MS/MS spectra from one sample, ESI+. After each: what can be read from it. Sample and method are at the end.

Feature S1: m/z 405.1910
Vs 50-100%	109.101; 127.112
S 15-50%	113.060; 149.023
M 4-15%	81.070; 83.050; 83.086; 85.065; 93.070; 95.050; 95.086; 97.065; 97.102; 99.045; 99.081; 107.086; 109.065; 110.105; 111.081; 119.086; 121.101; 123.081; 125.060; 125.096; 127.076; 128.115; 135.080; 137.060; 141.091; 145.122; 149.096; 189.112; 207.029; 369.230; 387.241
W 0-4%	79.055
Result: Tentative formulas, best first: C22H29O7+ (92% of fragment height). The first would be C22H28O7 as [M+H]+. Assuming C22H29O7+: peaks explained: 207.029 C10H7O5+, 189.112 C9H17O4+, 149.023 C8H5O3+, 145.122 C8H17O2+, 141.091 C8H13O2+, 137.060 C8H9O2+, 127.112 C8H15O+, 127.076 C7H11O2+, 125.060 C7H9O2+, 119.086 C9H11+, 113.060 C6H9O2+, 111.081 C7H11O+, 109.101 C8H13+, 109.065 C7H9O+, 107.086 C8H11+, 99.081 C6H11O+, 99.045 C5H7O2+, 97.102 C7H13+, 97.065 C6H9O+, 95.086 C7H11+, 95.050 C6H7O+, 93.070 C7H9+, 85.065 C5H9O+, 83.086 C6H11+, 83.050 C5H7O+, 81.070 C6H9+. Retention time: 4.3 min.

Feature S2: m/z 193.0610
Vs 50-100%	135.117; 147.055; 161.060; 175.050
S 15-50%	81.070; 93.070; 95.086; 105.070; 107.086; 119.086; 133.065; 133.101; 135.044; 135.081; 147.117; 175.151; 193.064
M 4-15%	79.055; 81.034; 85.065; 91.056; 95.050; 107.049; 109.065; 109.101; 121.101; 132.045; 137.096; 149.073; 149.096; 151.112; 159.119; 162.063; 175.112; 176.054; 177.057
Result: Ion formula probably C9H9N2O3+. Retention time: 4.1 min.

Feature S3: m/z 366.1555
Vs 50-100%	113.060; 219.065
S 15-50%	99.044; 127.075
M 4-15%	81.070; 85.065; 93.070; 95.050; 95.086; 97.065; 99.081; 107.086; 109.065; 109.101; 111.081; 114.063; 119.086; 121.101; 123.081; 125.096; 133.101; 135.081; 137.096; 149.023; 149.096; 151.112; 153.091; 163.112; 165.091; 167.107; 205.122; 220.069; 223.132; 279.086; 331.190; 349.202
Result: Tentative formulas, best first: C18H24NO7+ (88% of fragment height). Low-mass fragments fit 151.112 C10H15O+, 137.096 C9H13O+, 127.075 C7H11O2+, 119.086 C9H11+, 113.060 C6H9O2+, 111.081 C7H11O+, 109.101 C8H13+, 109.065 C7H9O+, 107.086 C8H11+, 99.081 C6H11O+, 99.044 C5H7O2+, 97.065 C6H9O+, 95.086 C7H11+, 95.050 C6H7O+, 93.070 C7H9+, 85.065 C5H9O+, 81.070 C6H9+. Retention time: 4.0 min.

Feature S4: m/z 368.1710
Vs 50-100%	127.112 [C8H15O+]
S 15-50%	109.101 [C8H13+]
M 4-15%	81.070 [C6H9+]; 83.086 [C6H11+]; 95.086 [C7H11+]; 99.044 [C5H7O2+]; 107.086 [C8H11+]; 109.065 [C7H9O+]; 123.081; 125.096; 128.115; 149.023 [C8H5O3+]
W 0-4%	93.070; 95.050; 97.065; 110.105; 111.081; 119.086; 121.101; 133.101; 151.112; 163.111; 207.028
Result: Ion C18H26NO7+, likely [M+NH4]+ of C18H22O7; structure open. Likely class: Benzene and substituted derivatives. Retention time: 4.2 min.

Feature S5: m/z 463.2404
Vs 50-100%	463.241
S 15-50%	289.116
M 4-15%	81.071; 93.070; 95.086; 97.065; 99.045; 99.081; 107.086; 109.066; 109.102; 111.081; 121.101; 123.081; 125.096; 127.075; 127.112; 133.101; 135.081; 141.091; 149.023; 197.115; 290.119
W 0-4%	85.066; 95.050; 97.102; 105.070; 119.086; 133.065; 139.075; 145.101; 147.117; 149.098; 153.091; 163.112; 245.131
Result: Tentative formulas, best first: C19H35N4O9+ (96% of fragment height). Low-mass fragments fit 163.112 C11H15O+, 147.117 C11H15+, 145.101 C11H13+, 141.091 C8H13O2+, 127.112 C8H15O+, 127.075 C7H11O2+, 119.086 C9H11+, 111.081 C7H11O+, 109.102 C8H13+, 107.086 C8H11+, 105.070 C8H9+, 99.081 C6H11O+, 99.045 C5H7O2+, 97.102 C7H13+, 97.065 C6H9O+, 95.086 C7H11+, 95.050 C6H7O+, 93.070 C7H9+, 81.071 C6H9+. Retention time: 4.4 min.

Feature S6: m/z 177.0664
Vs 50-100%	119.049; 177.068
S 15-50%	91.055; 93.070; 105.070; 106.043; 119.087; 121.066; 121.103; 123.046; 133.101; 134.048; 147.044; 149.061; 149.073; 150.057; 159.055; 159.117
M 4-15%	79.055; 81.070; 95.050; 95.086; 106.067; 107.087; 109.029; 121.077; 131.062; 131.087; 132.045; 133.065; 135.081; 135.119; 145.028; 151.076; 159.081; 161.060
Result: Precursor loses H2O to 159.055, HCN to 150.057, CH3NO to 132.045, CH2O2 to 131.062. Low-mass fragments fit 109.029 C6H5O2+, 105.070 C8H9+, 95.086 C7H11+, 95.050 C6H7O+, 93.070 C7H9+, 91.055 C7H7+, 81.070 C6H9+, 79.055 C6H7+. Commonly read as 91.055 (benzyl or tropylium), though other structures fit. Retention time: 3.9 min.

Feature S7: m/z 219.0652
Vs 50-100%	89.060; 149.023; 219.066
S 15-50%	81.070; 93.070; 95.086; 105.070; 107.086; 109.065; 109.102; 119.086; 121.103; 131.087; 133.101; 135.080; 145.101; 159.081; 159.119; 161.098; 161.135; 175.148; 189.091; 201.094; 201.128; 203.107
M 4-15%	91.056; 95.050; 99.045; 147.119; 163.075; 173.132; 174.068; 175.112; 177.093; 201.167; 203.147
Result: Ion formula probably C12H11O4+. Retention time: 4.2 min.

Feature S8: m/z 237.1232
Vs 50-100%	181.061 [C8H9N2O3+ (C4H8 lost)]; 237.124 [C12H17N2O3+ (precursor)]
S 15-50%	98.985; 105.034 [C7H5O+ (C5H12N2O2 lost)]; 137.071 [C7H9N2O+ (C5H8O2 lost)]; 163.050 [C8H7N2O2+ (C4H10O lost)]; 163.075 [C10H11O2+ (C2H6N2O lost)]
M 4-15%	81.070 [C6H9+ (C6H8N2O3 lost)]; 89.060; 93.070 [C7H9+ (C5H8N2O3 lost)]; 95.086 [C7H11+ (C5H6N2O3 lost)]; 98.001; 99.045 [C5H7O2+ (C7H10N2O lost)]; 99.081 [C6H11O+ (C6H6N2O2 lost)]; 105.070 [C8H9+ (C4H8N2O3 lost)]; 107.086 [C8H11+ (C4H6N2O3 lost)]; 109.065 [C7H9O+ (C5H8N2O2 lost)]; 109.076 [C6H9N2+ (C6H8O3 lost)]; 109.102 [C8H13+ (C4H4N2O3 lost)]; 119.086 [C9H11+ (C3H6N2O3 lost)]; 121.101; 123.081; 127.039 [C6H7O3+ (C6H10N2 lost)]; 133.101; 135.055 [C7H7N2O+ (C5H10O2 lost)]; 136.076 [C8H10NO+ (C4H7NO2 lost)]; 149.023 [C8H5O3+ (C4H12N2 lost)]; 151.112 [C10H15O+ (C2H2N2O2 lost)]; 182.064; 219.138
W 0-4%	95.050 [C6H7O+ (C6H10N2O2 lost)]; 97.065 [C6H9O+ (C6H8N2O2 lost)]; 145.101 [C11H13+ (CH4N2O3 lost)]; 153.091; 164.054; 221.153
Result: Ion C12H17N2O3+, likely [M+H]+ of C12H16N2O3; structure open. Retention time: 4.3 min.

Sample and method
Listed for the study as a whole: Homo sapiens, environmental samples
Acquired on: Orbitrap (Q-Exactive)
Preparation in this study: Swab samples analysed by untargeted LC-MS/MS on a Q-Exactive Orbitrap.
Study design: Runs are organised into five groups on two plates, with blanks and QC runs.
Material: swab
